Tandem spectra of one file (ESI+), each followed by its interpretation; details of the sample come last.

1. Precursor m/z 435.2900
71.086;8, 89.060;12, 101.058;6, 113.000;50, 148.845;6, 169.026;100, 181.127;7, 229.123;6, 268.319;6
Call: No annotation. Retention time: 463 s.

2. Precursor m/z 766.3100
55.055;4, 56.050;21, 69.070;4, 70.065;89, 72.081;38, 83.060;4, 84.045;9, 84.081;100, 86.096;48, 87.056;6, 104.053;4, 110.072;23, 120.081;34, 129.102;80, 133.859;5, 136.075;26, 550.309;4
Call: No confident match or formula. Retention time: 252 s.

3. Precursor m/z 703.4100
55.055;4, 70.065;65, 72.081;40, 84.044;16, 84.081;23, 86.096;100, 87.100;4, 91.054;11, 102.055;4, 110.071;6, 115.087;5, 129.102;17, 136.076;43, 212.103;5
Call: Unknown. Retention time: 261 s.

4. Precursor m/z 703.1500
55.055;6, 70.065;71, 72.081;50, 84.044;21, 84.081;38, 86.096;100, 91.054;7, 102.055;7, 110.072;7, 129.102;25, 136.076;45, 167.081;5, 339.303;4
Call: Unassigned. Retention time: 261 s.

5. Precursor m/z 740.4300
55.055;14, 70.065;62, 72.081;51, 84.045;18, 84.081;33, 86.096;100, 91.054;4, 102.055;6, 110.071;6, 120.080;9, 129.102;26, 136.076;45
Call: No annotation. Retention time: 260 s.

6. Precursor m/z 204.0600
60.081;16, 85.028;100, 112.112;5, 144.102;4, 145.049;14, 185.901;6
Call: No confident match or formula. Retention time: 25 s.

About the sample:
Source: Mus musculus
Instrument: Q Exactive
Preparation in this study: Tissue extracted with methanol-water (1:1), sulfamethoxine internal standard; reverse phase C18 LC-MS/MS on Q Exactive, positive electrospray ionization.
Material: vagina
Extract: methanol-water (1:1)
Sex: female
Method: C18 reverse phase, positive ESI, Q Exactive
Project: ABX 3D Mouse Plates 17-21
MassIVE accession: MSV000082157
